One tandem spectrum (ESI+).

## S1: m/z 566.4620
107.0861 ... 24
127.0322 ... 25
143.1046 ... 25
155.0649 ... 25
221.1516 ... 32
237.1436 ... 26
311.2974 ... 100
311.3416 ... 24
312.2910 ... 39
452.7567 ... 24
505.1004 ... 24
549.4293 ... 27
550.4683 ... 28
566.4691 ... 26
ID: Small ions: 107.0861 C8H11+. Formula: undetermined. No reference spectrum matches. Observed at 8.5 min.

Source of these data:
Source: Homo sapiens
Acquired on: maXis
Clinical group: healthy
Material: skin swab, Face
Method: C18 positive ESI, maXis Q-TOF
Time: week 1.5
Treatment: no beauty products
Project: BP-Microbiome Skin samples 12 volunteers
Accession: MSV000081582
